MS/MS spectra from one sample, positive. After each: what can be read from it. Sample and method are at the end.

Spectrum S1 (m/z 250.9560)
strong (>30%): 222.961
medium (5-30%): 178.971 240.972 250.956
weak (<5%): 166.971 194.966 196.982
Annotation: Likely inorganic or metal-containing ion. Confidence 0.80. Elutes at 297 s.

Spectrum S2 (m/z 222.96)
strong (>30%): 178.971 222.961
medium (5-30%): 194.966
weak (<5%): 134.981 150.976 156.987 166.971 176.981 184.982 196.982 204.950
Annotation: Likely inorganic or metal-containing ion. Confidence 0.80. Elutes at 309 s.

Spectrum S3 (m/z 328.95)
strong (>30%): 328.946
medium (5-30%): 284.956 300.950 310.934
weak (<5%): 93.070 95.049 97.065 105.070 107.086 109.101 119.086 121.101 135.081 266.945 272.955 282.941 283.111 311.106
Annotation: Small ions: 121.101 C9H13+, 119.086 C9H11+, 109.101 C8H13+, 107.086 C8H11+, 105.070 C8H9+, 97.065 C6H9O+, 95.049 C6H7O+, 93.070 C7H9+. Elutes at 308 s.

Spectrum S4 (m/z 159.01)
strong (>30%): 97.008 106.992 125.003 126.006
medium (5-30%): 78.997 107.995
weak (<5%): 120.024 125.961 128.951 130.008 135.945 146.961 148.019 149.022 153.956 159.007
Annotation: Probably not a sample metabolite as such: calcium adduct ion, CaC6H5N3+. Confidence 0.62. Elutes at 309 s.

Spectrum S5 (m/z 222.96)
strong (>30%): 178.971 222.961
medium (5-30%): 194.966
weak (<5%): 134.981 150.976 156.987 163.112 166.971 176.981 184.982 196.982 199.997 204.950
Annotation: Likely inorganic or metal-containing ion. Confidence 0.80. Elutes at 315 s.

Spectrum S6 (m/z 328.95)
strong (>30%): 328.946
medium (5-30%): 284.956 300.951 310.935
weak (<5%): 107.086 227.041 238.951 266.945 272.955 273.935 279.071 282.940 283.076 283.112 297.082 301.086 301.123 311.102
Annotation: Likely inorganic or metal-containing ion. A better scan would help confirm this. Confidence 0.78. Elutes at 292 s.

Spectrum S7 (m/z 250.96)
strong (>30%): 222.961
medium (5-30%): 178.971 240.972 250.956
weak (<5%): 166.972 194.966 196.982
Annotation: Likely inorganic or metal-containing ion. Confidence 0.80. Elutes at 309 s.

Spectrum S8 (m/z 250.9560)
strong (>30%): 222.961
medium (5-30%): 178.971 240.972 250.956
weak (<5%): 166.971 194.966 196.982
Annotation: Likely inorganic or metal-containing ion. Confidence 0.80. Elutes at 303 s.

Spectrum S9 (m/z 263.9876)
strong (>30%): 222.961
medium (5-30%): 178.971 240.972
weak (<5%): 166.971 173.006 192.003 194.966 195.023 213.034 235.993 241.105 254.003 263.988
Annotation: Likely inorganic or metal-containing ion. Confidence 0.80. Elutes at 299 s.

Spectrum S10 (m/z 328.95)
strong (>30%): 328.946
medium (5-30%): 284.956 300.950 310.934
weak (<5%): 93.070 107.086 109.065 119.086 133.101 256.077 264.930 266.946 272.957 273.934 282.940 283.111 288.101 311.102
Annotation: Small ions: 119.086 C9H11+, 107.086 C8H11+, 93.070 C7H9+. Elutes at 315 s.

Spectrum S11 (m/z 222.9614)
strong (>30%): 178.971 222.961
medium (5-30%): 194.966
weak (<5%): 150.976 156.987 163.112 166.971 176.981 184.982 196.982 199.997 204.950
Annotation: Likely inorganic or metal-containing ion. Confidence 0.80. Elutes at 303 s.

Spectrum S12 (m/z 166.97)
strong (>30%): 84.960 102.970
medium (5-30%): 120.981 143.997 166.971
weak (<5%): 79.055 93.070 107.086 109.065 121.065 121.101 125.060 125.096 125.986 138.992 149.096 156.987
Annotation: Likely inorganic or metal-containing ion. Confidence 0.80. Elutes at 300 s.

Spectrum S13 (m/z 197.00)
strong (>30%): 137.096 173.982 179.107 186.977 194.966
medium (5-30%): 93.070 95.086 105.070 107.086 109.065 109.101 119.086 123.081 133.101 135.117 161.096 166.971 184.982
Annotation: Not annotated. Elutes at 310 s.

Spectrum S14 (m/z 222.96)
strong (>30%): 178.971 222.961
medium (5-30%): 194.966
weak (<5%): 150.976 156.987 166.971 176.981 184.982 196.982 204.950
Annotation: Likely inorganic or metal-containing ion. Confidence 0.80. Elutes at 297 s.

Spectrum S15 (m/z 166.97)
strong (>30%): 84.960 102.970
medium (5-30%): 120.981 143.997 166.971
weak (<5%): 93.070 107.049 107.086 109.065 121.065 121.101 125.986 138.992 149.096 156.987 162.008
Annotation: Likely inorganic or metal-containing ion. Confidence 0.80. Elutes at 306 s.

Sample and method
Study organism: Pseudonitzschia
MS platform: Q-Exactive
Run details: material: coastal seawater dissolved organic matter; setting: coastal seawater site; extract: unfiltered
Title: Pseudonitzschia Metabolomes
